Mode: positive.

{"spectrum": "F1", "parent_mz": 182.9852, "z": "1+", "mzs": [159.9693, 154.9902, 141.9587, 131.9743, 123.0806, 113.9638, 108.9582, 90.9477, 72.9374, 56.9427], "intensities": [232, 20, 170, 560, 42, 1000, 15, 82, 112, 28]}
Likely inorganic or metal-containing ion. (p = 0.80). Retention time: 3.1 min.

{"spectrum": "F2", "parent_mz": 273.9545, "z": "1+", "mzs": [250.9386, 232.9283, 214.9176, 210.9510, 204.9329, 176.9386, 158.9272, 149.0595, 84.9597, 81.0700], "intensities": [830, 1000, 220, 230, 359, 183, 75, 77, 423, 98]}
Likely inorganic or metal-containing ion. (p = 0.80). Retention time: 3.2 min.

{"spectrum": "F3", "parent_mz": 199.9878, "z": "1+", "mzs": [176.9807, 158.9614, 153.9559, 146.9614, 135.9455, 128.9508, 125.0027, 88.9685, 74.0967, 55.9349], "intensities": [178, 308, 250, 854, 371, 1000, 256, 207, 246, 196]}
Likely inorganic or metal-containing ion. (p = 0.80). Retention time: 3.2 min.

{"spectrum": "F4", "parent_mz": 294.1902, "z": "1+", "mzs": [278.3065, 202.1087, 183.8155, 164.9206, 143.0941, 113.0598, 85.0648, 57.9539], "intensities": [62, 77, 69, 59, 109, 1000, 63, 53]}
Best ion formula, uncertain: C13H28NO6+. A better scan would help confirm this. (p = 0.72). Retention time: 3.2 min.
Annotated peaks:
- m/z 85.0648 C5H9O+
- m/z 113.0598 C6H9O2+ (loss of C7H19NO4)
Possible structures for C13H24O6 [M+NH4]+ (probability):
- C=C(C)C(=O)OCCOCCOCCOCCOC 11%
- other 89%

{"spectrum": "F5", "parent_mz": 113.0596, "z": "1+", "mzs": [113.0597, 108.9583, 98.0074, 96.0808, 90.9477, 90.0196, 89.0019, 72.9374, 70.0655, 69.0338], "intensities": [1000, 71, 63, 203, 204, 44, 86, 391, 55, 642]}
Ion formula C6H9O2+; adduct and structure open. Retention time: 3.1 min.

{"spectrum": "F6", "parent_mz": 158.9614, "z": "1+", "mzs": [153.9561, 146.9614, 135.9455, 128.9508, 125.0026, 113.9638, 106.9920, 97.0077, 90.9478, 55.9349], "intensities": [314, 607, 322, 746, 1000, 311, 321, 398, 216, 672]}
Likely inorganic or metal-containing ion. (p = 0.80). Retention time: 3.1 min.

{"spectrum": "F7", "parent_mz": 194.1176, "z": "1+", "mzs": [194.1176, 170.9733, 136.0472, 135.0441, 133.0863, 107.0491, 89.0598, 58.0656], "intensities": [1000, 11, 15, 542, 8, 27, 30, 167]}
Tentatively (4-carboxyphenyl)methyl-trimethylazanium, C[N+](C)(C)Cc1ccc(C(=O)O)cc1 (C11H16NO2, [M]+). (p = 0.58). Retention time: 3.1 min.
Annotated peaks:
- m/z 58.0656 C3H8N+ (loss of C8H8O2)
- m/z 107.0491 C7H7O+ (loss of C4H9NO)
- m/z 135.0441 C8H7O2+ (loss of C3H9N)
- m/z 194.1176 precursor
Possible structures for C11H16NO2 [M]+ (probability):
- (4-carboxyphenyl)methyl-trimethylazanium, C[N+](C)(C)Cc1ccc(C(=O)O)cc1 58%
- (3-carboxyphenyl)methyl-trimethylazanium, C[N+](C)(C)Cc1cccc(C(=O)O)c1 6%
- other 36%

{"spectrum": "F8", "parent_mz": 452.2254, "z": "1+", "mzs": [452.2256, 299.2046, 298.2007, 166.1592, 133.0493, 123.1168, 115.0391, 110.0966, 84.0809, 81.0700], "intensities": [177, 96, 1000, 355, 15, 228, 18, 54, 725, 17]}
Tentatively COC(=O)CCC(=O)OCCN1C(C)(C)CC(OC(=O)CCC(=O)OC)CC1(C)C (C21H35NO8, [M+Na]+). (p = 0.52). Retention time: 3.1 min.
Annotated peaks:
- m/z 84.0809 C5H10N+
- m/z 110.0966 C7H12N+
- m/z 123.1168 C9H15+
- m/z 166.1592 C11H20N+
- m/z 298.2007 C16H28NO4+ (loss of C5H7NaO4)
- m/z 452.2256 precursor
Possible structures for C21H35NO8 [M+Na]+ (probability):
- COC(=O)CCC(=O)OCCN1C(C)(C)CC(OC(=O)CCC(=O)OC)CC1(C)C 52%
- other 48%
